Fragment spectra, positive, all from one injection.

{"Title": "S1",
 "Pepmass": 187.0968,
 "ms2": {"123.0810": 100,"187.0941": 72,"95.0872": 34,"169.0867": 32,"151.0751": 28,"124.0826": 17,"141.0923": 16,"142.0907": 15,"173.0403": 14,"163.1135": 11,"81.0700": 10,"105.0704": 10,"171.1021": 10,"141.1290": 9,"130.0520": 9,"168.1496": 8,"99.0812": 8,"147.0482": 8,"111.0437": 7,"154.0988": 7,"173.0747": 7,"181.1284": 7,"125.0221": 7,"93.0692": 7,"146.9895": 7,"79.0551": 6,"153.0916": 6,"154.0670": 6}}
Neutral losses: H2O to 169.0867, 2 H2O to 151.0751, CH2O2 to 141.0923, CH2O2 + H2O to 123.0810. Small ions: 171.1021 C9H15O3+, 123.0810 C8H11O+, 111.0437 C6H7O2+, 93.0692 C7H9+, 81.0700 C6H9+. Eluted at 133 s.

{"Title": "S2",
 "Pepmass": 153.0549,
 "ms2": {"153.0547": [100, "C8H9O3+ precursor"],"125.0590": [31, "C7H9O2+ (loss of CO)"],"93.0347": 17,"125.0968": 7,"111.0439": [7, "C6H7O2+ (loss of C2H2O)"],"149.0488": 4,"110.0391": 4,"93.0664": 2,"111.0793": 2,"131.0384": 2,"109.0656": [2, "C7H9O+ (loss of CO2)"],"107.0824": 2,"120.0353": 2,"126.0499": 2,"134.0714": 2,"143.0446": 2,"129.0244": 2,"109.0969": 2,"111.9566": 2,"149.0137": 2,"112.0444": 1,"135.1026": 1,"135.0697": 1,"97.9886": 1,"150.0347": 1,"112.0827": 1,"105.0435": 1,"113.9602": 1}}
Likely formula C8H8O3 ([M+H]+, ion C8H9O3+). This scan alone may not settle the call. Eluted at 134 s.
Structure candidates for C8H8O3 [M+H]+, most likely first: Vanillin, COc1cc(C=O)ccc1O, p=0.20; 5-methoxy-4-oxocyclohexa-1,5-diene-1-carbaldehyde, COC1=CC(C=O)=CCC1=O, p=0.09; 3,5-dimethylcyclohex-5-ene-1,2,4-trione, CC1=CC(=O)C(=O)C(C)C1=O, p=0.04; something else, p=0.67

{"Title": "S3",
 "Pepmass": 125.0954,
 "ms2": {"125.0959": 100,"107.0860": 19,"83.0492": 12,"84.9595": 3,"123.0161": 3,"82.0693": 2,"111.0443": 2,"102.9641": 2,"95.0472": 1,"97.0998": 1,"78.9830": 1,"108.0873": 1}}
Neutral losses: C3H6 to 83.0492. Small ions: 107.0860 C8H11+, 83.0492 C5H7O+. Eluted at 134 s.

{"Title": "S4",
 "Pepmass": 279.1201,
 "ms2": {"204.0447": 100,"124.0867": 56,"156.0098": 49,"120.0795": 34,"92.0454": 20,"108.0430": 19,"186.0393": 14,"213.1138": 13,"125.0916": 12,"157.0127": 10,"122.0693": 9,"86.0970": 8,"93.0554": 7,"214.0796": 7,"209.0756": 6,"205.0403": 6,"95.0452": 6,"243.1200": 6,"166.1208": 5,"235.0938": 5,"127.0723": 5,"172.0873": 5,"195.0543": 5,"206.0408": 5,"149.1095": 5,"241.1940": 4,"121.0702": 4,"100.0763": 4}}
Small ions: 124.0867 C6H10N3+, 86.0970 C5H12N+. Eluted at 135 s.

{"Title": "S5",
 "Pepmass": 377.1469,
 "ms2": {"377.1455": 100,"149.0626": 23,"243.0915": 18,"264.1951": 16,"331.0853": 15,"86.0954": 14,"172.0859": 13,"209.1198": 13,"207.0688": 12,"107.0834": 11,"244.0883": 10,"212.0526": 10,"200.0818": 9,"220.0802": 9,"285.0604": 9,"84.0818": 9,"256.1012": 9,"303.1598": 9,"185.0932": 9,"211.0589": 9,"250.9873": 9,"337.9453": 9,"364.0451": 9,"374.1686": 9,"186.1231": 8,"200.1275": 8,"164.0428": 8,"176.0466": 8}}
Ion formula C17H21N4O6+; adduct and structure open. This scan alone may not settle the call. Eluted at 137 s.

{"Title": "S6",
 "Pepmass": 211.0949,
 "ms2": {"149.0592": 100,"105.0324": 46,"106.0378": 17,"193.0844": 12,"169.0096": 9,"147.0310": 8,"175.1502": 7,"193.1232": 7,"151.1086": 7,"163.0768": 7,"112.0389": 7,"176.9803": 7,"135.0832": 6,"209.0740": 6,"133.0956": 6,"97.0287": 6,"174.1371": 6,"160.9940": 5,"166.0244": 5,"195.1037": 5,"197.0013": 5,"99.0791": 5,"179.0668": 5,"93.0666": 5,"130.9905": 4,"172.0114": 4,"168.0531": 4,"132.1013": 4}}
Tentative composition C9H16NaO4+. This scan alone may not settle the call. Eluted at 137 s.

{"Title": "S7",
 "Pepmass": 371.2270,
 "ms2": {"89.0599": [100, "C4H9O2+"],"371.2282": [74, "C16H35O9+ precursor"],"133.0861": [59, "C6H13O3+"],"177.1120": [41, "C8H17O4+"],"221.1416": 8,"327.2006": [8, "C14H31O8+ (loss of C2H4O)"],"325.0792": 7,"239.1514": 6,"306.1155": 6,"87.0419": 5,"116.1069": 5,"314.1813": 5,"342.9982": 4,"90.0672": 4,"333.1403": 4,"205.0489": 4,"243.9552": 4,"281.0783": 4,"369.2451": 4,"204.1035": 4,"323.1529": 4,"283.1879": 4,"191.0373": 4,"322.1083": 4,"84.0814": 4,"209.1310": 4,"329.1964": 4,"134.0633": 3}}
Ion formula C16H35O9+; adduct and structure open. This scan alone may not settle the call. Eluted at 137 s.

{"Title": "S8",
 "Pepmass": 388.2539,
 "ms2": {"371.2273": [100, "C16H35O9+ (loss of NH3)"],"89.0588": [30, "C4H9O2+ (piece *CCOCCO)"],"133.0854": [28, "C6H13O3+ (piece *CCOCCOCCO)"],"388.2508": [22, "C16H38NO9+ precursor"],"177.1131": 19,"372.2319": 10,"386.2238": 5,"283.1838": 5,"220.1122": 4,"352.1540": 4,"300.0873": 4,"341.1686": 4,"218.7498": 3,"138.1289": 3,"244.0779": 3,"265.1764": 3,"245.0766": 3,"325.1964": 3,"331.2249": 3,"284.1771": 3,"373.2309": 3,"89.0387": 3,"122.0628": 3,"252.0814": 3,"288.1340": 3,"290.0975": 3,"357.2231": 3,"316.1111": 2}}
Likely Octaethylene glycol, OCCOCCOCCOCCOCCOCCOCCOCCO (C16H34O9, [M+NH4]+). This scan alone may not settle the call. Eluted at 138 s.
Structure candidates for C16H34O9 [M+NH4]+, most likely first: Octaethylene glycol, OCCOCCOCCOCCOCCOCCOCCOCCO, p=0.78; something else, p=0.22

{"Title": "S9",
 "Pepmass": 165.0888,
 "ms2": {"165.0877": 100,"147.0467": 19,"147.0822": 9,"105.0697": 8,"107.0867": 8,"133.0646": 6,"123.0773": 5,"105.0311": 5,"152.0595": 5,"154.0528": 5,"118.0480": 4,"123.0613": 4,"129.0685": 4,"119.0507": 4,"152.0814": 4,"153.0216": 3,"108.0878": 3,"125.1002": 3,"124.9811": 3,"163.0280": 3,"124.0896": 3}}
Tentative composition C8H14NaO2+. This scan alone may not settle the call. Eluted at 142 s.

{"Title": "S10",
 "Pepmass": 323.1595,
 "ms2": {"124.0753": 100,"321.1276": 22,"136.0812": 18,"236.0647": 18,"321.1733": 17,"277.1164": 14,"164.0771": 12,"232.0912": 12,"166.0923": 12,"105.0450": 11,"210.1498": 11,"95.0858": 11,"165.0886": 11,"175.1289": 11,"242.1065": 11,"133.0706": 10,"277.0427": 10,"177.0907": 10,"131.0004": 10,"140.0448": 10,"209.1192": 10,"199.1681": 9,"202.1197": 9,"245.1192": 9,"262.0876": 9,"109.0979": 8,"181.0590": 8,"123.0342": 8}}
Tentative composition C16H23N2O5+. This scan alone may not settle the call. Eluted at 143 s.

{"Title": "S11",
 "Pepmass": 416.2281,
 "ms2": {"416.2281": [100, "C20H34NO8+ precursor"],"216.1239": [36, "C10H18NO4+"],"123.1158": [17, "C9H15+"],"159.0636": 11,"217.1250": 11,"202.1048": 7,"115.0381": [6, "C5H7O3+"],"414.2407": 5,"242.1356": 4,"205.0887": [4, "C15H11N+•"],"269.0673": 4,"348.1088": 4,"145.0494": [4, "C6H9O4+"],"318.9790": 3,"216.0821": 3,"398.1474": 3,"343.0724": 3,"119.0334": [3, "C4H7O4+"],"400.1885": 3,"143.1266": 3,"323.0865": 3,"413.1733": 3,"125.0960": [3, "C8H13O+"],"127.1472": [3, "C9H19+"],"149.0605": [3, "C9H9O2+"],"243.1325": 3,"263.0403": 3,"380.1072": 3}}
Likely formula C20H33NO8 ([M+H]+, ion C20H34NO8+). This scan alone may not settle the call. Eluted at 144 s.
Structure candidates for C20H33NO8 [M+H]+, most likely first: COC(=O)CCC(=O)OCCN1C(C)(C)CC(OC(=O)CCC(=O)O)CC1(C)C (in silico), p=0.10; something else, p=0.90

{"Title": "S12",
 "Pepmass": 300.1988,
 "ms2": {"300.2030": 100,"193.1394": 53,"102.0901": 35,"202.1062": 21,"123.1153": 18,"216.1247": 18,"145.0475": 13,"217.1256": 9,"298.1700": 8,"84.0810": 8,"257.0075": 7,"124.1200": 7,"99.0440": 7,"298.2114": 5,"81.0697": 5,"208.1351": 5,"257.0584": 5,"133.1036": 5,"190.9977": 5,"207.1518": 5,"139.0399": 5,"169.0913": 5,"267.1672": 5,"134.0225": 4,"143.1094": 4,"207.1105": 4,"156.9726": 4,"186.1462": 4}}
Small ions: 99.0440 C5H7O2+, 84.0810 C5H10N+, 81.0697 C6H9+. Eluted at 144 s.

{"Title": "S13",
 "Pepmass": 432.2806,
 "ms2": {"415.2555": 100,"432.2836": [31, "C18H42NO10+ precursor"],"133.0856": [29, "C6H13O3+"],"89.0588": [24, "C4H9O2+"],"193.0854": [23, "C11H13O3+"],"183.0660": [20, "C9H11O4+"],"107.0488": [17, "C7H7O+"],"177.1113": [15, "C8H17O4+"],"87.0430": 13,"416.2574": 12,"184.0719": 7,"134.0962": 7,"155.0702": [6, "C8H11O3+"],"221.1384": [6, "C10H21O5+"],"123.0439": [5, "C7H7O2+"],"235.1225": 5,"252.1609": 4,"140.0465": 4,"212.9866": 4,"327.2052": 4,"415.1672": 4,"251.0739": 4,"412.7145": 4,"241.0466": 3,"156.0749": 3,"297.1288": 3,"170.0563": 3,"207.0700": 3}}
Ion formula C18H42NO10+; adduct and structure open. Another ion of the same compound would help confirm this. Eluted at 146 s.

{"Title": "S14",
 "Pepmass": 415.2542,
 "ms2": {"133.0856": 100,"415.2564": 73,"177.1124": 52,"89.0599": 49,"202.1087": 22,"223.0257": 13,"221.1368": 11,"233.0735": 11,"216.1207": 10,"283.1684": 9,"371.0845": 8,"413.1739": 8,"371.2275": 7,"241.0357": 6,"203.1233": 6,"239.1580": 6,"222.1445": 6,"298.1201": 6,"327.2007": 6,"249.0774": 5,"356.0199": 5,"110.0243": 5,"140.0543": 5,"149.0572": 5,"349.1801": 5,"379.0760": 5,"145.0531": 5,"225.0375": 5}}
Small ions: 133.0856 C6H13O3+, 110.0243 C5H4NO2+, 89.0599 C4H9O2+. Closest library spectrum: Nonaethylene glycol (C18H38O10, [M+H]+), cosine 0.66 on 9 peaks; too weak to name it. Eluted at 146 s.

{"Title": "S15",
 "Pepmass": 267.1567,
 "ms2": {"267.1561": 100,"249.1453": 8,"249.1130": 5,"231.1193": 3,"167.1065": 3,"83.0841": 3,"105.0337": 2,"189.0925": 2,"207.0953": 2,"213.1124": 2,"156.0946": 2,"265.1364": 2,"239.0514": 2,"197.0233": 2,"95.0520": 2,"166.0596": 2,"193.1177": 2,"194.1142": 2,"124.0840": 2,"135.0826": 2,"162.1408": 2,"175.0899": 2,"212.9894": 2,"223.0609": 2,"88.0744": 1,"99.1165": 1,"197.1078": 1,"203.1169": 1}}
Ion formula C13H24NaO4+; adduct and structure open. This scan alone may not settle the call. Eluted at 147 s.

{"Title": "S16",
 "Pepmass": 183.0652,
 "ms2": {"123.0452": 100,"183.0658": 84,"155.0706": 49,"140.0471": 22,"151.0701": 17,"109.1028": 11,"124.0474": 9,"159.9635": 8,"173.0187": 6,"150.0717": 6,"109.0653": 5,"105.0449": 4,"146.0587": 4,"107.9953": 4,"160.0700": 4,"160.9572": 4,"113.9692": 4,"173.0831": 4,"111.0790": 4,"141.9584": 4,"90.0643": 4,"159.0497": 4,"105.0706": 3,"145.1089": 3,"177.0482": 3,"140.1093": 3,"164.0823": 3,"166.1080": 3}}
Ion formula C9H11O4+; adduct and structure open. This scan alone may not settle the call. Eluted at 147 s.

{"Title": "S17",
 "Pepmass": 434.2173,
 "ms2": {"434.2188": [100, "C23H32NO7+ precursor"],"193.0864": [46, "C11H13O3+"],"415.2535": 28,"155.0695": [15, "C8H11O3+"],"89.0616": 14,"183.0634": 14,"432.2821": 13,"107.0495": [12, "C7H7O+"],"87.0442": [11, "C4H7O2+"],"123.0460": 9,"416.2572": 8,"133.0864": [7, "C6H13O3+"],"283.1009": 7,"265.0342": [6, "C12H9O7+"],"181.0493": [6, "C9H9O4+"],"313.1045": 6,"427.2361": 5,"297.0963": [5, "C14H17O7+"],"243.1324": 4,"422.7043": 4,"170.0791": 4,"269.0529": 4,"89.0140": 4,"177.1162": 4,"253.0964": 4,"320.1339": 4,"161.1245": 4,"362.2336": [4, "C21H32NO4+ (loss of C2O3)"]}}
Tentative composition C23H32NO7+. Eluted at 147 s.

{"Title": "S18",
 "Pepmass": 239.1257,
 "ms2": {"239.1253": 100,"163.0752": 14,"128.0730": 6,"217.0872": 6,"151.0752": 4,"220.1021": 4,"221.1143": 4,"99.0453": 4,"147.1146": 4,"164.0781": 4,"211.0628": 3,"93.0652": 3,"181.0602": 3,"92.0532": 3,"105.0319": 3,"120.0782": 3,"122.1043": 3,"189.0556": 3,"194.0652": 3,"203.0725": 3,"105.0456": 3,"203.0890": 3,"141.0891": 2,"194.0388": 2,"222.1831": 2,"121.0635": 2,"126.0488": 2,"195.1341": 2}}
Tentative composition C11H20NaO4+. This scan alone may not settle the call. Eluted at 149 s.

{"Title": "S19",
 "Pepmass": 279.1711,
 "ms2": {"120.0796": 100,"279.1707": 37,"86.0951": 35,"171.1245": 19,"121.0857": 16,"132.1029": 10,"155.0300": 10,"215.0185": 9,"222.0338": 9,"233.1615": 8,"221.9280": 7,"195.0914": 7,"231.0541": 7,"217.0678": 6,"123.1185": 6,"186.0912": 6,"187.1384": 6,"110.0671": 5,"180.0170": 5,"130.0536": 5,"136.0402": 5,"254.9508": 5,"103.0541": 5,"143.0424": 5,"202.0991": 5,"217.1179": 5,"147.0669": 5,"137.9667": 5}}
Likely formula C15H22N2O3 ([M+H]+, ion C15H23N2O3+). Eluted at 149 s.

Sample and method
Organism or sample type: Homo sapiens
MS platform: maXis
Material: feces
Dataset: Danone fermentation study
Tags: fecal, fermentation, fermented foods
